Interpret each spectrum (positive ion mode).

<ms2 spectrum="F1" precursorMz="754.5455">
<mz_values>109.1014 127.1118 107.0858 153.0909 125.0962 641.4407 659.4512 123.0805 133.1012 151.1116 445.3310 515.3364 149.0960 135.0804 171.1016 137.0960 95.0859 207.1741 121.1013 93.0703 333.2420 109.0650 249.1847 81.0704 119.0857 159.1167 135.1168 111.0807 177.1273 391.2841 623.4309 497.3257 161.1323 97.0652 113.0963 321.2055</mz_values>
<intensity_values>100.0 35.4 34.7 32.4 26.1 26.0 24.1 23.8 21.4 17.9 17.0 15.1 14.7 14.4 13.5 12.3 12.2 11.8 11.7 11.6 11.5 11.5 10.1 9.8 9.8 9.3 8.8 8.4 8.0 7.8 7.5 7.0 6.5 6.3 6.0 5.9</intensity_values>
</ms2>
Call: Tentative composition C42H76NO10+. Confidence 0.59. Retention 13.8 min.
Annotated peaks: 659.4512 C39H63O8+ (loss of C3H13NO2); 641.4407 C39H61O7+; 623.4309 C39H59O6+; 445.3310 C28H45O4+; 391.2841 C24H39O4+; 333.2420 C21H33O3+; 249.1847 C16H25O2+; 207.1741 C14H23O+; 177.1273 C12H17O+; 171.1016 C9H15O3+; 161.1323 C12H17+; 159.1167 C12H15+; 153.0909 C9H13O2+; 151.1116 C10H15O+; 149.0960 C10H13O+; 137.0960 C9H13O+; 135.1168 C10H15+; 135.0804 C9H11O+; 133.1012 C10H13+; 127.1118 C8H15O+; 125.0962 C8H13O+; 123.0805 C8H11O+; 121.1013 C9H13+; 119.0857 C9H11+; 113.0963 C7H13O+; 111.0807 C7H11O+; 109.1014 C8H13+; 109.0650 C7H9O+; 107.0858 C8H11+; 97.0652 C6H9O+; 95.0859 C7H11+; 93.0703 C7H9+; 81.0704 C6H9+

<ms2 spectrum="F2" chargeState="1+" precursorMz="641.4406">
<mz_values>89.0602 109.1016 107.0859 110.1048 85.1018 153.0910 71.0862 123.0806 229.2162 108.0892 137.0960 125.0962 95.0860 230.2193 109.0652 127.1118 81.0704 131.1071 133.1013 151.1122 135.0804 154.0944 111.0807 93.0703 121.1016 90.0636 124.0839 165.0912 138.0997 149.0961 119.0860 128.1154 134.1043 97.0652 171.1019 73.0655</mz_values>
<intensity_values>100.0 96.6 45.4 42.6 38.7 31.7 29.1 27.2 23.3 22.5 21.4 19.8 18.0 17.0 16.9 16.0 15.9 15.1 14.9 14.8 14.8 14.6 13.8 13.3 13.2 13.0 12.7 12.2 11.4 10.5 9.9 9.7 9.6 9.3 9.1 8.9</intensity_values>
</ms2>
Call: Tentative composition C39H61O7+. This ion alone may not settle the call. Confidence 0.77. Retention 13.8 min.
Annotated peaks: 229.2162 C14H29O2+; 171.1019 C9H15O3+; 165.0912 C10H13O2+; 153.0910 C9H13O2+; 151.1122 C10H15O+; 149.0961 C10H13O+; 137.0960 C9H13O+; 135.0804 C9H11O+; 133.1013 C10H13+; 131.1071 C7H15O2+; 127.1118 C8H15O+; 125.0962 C8H13O+; 123.0806 C8H11O+; 121.1016 C9H13+; 119.0860 C9H11+; 111.0807 C7H11O+; 109.1016 C8H13+; 109.0652 C7H9O+; 107.0859 C8H11+; 97.0652 C6H9O+; 95.0860 C7H11+; 93.0703 C7H9+; 85.1018 C6H13+; 81.0704 C6H9+; 73.0655 C4H9O+; 71.0862 C5H11+

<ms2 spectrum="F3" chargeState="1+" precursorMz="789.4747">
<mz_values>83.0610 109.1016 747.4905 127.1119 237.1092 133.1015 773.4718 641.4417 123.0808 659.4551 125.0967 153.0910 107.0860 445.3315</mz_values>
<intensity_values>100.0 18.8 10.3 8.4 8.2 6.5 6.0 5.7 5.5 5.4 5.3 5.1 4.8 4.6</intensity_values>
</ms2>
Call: Tentative composition C44H69O12+. This scan alone may not settle the call. Much of the strong signal is not assigned to this ion. Retention 13.8 min.

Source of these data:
Instrument: Q Exactive
Sample metadata: medium: YMS; extract: methanol; run type: medium control
Data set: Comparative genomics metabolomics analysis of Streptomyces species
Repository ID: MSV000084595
